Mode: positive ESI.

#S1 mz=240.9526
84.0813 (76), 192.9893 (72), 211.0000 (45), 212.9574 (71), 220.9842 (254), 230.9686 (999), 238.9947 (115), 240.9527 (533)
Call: Reads as inorganic or metal-containing ion. Estimated probability 0.80. tR 0.9 min.

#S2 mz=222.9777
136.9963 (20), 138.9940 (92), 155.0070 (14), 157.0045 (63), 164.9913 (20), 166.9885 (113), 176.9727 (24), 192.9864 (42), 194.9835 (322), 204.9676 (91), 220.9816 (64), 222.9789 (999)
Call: Losses from the precursor: H2O to 204.9676, CO to 194.9835. Formula candidates: C5H5Cl2N4O2+ (score 0.09, explains 56%). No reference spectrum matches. tR 0.9 min.

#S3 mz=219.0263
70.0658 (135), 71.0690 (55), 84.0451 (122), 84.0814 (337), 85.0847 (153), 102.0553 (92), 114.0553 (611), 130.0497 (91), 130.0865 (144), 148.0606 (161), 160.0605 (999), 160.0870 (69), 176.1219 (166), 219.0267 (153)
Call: Low-mass fragments fit 130.0497 C5H8NO3+, 102.0553 C4H8NO2+. No formula scored well. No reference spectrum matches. tR 1.1 min.

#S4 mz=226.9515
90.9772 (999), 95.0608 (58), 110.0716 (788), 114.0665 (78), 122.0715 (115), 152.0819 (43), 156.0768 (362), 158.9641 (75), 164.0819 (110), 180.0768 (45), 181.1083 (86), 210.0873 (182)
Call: Reads as inorganic or metal-containing ion. This scan alone may not settle the call. Estimated probability 0.76. tR 1.1 min.

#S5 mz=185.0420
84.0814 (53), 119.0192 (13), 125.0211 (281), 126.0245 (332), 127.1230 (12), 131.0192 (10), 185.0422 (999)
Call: Losses from the precursor: C2H4O2 to 125.0211. No formula scored well. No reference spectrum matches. tR 1.1 min.

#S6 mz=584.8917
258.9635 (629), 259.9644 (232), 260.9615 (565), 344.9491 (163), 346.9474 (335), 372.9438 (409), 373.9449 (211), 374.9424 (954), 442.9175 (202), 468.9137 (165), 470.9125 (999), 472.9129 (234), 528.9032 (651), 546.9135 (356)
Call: Reads as inorganic or metal-containing ion. Estimated probability 0.80. tR 1.0 min.

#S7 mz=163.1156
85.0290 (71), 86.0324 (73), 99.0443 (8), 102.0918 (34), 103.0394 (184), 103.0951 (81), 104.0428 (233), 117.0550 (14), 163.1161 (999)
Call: The ion is C7H16NO3+. What was isolated is the M+1 isotope of that ion. tR 1.2 min.

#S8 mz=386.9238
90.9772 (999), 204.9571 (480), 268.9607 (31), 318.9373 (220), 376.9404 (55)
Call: Reads as inorganic or metal-containing ion. Estimated probability 0.80. tR 1.0 min.

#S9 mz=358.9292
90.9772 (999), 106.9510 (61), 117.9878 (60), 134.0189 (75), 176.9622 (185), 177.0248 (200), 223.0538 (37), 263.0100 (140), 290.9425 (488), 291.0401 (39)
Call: Reads as inorganic or metal-containing ion. Estimated probability 0.80. tR 1.1 min.

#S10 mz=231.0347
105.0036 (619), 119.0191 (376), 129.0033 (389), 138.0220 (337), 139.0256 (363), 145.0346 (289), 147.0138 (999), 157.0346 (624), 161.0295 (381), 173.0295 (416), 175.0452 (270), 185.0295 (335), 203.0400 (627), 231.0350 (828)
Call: Losses from the precursor: CO to 203.0400, CH2O2 to 185.0295, C2H2O3 to 157.0346, C3H2O3 to 145.0346. No formula scored well. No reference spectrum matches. tR 1.1 min.

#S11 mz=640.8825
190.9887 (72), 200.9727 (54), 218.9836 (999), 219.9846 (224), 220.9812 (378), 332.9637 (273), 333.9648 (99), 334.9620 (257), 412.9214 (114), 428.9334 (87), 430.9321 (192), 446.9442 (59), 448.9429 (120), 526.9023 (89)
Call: Reads as inorganic or metal-containing ion. Estimated probability 0.80. tR 1.0 min.

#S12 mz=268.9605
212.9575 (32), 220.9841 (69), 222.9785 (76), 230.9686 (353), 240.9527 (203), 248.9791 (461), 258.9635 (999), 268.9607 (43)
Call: Reads as inorganic or metal-containing ion. Estimated probability 0.80. tR 1.0 min.

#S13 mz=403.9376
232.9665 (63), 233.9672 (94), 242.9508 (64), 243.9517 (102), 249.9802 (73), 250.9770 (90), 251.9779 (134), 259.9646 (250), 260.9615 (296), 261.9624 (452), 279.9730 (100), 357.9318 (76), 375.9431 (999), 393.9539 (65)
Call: Reads as inorganic or metal-containing ion. Estimated probability 0.80. tR 0.9 min.

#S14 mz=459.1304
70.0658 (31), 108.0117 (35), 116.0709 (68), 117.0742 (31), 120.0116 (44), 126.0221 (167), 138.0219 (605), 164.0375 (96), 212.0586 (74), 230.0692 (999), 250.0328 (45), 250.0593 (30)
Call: Tentative composition C12H31N2O12S2+. Estimated probability 0.83. tR 1.2 min.
Annotated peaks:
  116.0709 C5H10NO2+
  120.0116 C3H6NO2S+
  126.0221 C2H8NO3S+
  138.0219 C3H8NO3S+
  164.0375 C5H10NO3S+
  212.0586 C6H14NO5S+
  230.0692 C6H16NO6S+

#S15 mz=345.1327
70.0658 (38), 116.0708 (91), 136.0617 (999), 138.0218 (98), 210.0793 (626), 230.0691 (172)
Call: Low-mass fragments fit 136.0617 C5H6N5+, 116.0708 C5H10NO2+. No formula scored well. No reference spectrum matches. tR 1.2 min.

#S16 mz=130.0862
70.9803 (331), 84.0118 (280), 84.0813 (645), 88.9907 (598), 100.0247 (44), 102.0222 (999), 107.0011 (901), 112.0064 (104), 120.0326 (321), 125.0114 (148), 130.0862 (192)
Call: Ion C6H12NO2+, likely [M+H]+ of C6H11NO2; structure open. Some main peaks are unassigned, so the spectrum may be mixed. tR 1.0 min.

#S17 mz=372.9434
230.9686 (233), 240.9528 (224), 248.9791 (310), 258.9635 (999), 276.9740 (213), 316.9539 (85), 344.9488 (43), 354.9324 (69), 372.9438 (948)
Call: Reads as inorganic or metal-containing ion. Estimated probability 0.80. tR 0.9 min.

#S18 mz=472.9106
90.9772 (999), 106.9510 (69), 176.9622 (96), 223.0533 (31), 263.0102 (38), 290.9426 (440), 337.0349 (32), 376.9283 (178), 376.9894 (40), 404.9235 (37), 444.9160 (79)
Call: Reads as inorganic or metal-containing ion. Estimated probability 0.80. tR 1.1 min.

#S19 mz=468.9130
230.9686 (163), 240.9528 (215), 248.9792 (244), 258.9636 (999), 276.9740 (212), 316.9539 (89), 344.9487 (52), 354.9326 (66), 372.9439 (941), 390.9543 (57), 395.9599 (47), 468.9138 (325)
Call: Reads as inorganic or metal-containing ion. Estimated probability 0.80. tR 0.9 min.

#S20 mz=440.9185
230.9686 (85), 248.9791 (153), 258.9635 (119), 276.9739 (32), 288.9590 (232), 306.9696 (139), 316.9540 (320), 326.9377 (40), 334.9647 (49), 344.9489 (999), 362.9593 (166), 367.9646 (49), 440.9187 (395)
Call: Reads as inorganic or metal-containing ion. Estimated probability 0.80. tR 1.0 min.

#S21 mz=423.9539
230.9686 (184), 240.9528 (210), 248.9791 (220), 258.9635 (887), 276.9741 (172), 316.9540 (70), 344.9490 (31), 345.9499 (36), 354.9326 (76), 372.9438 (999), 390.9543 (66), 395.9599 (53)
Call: Reads as inorganic or metal-containing ion. Estimated probability 0.80. tR 0.9 min.

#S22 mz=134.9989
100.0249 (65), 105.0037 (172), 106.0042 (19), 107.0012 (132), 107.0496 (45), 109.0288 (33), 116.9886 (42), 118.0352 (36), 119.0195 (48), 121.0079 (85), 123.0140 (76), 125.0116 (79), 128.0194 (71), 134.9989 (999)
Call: Losses from the precursor: H2O to 116.9886. No formula scored well. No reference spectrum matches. tR 1.0 min.

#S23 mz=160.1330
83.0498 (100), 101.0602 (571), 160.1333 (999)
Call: The ion is C8H18NO2+. Estimated probability 1.00. tR 1.2 min.
Annotated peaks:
  83.0498 C5H7O+ (loss of C3H11NO)
  101.0602 C5H9O2+ (loss of C3H9N)
  160.1333 C8H18NO2+ precursor

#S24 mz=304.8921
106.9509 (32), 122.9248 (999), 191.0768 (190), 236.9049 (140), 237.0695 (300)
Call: Reads as inorganic or metal-containing ion. Estimated probability 0.80. tR 1.1 min.

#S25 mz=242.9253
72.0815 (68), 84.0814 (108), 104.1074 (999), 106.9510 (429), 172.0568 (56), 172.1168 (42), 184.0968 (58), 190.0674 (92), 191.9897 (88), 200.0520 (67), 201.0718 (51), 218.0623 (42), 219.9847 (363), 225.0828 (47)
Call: No formula scored well. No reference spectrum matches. tR 1.1 min.

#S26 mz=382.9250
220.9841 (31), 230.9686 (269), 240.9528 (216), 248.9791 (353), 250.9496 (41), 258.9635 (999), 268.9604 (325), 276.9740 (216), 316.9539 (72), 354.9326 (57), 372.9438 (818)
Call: Reads as inorganic or metal-containing ion. Estimated probability 0.80. tR 1.0 min.

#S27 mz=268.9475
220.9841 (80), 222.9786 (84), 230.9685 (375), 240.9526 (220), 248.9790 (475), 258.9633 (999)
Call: Reads as inorganic or metal-containing ion. Estimated probability 0.80. tR 0.9 min.

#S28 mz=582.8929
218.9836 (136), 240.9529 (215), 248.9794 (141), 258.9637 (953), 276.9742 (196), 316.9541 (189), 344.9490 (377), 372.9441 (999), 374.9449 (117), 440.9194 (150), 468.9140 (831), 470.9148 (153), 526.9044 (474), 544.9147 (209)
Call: Reads as inorganic or metal-containing ion. Estimated probability 0.80. tR 1.0 min.

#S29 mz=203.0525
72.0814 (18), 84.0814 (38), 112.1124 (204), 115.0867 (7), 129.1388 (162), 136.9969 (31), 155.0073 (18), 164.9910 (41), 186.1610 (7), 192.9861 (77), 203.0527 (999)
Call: No formula scored well. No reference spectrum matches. tR 1.1 min.

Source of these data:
Mass spectrometer: Q Exactive
Study design: Streptomyces species, including clavulanic acid producers, were grown on solid media and extracted with methanol (M) or PBS. Extracts were compared by untargeted LC-MS/MS to link metabolites to biosynthetic gene clusters. Runs include overexpression and knockout strains versus wild type, several media, environmental samples, media controls and blanks.
Extract: methanol
Medium: SY
Run type: medium control
Data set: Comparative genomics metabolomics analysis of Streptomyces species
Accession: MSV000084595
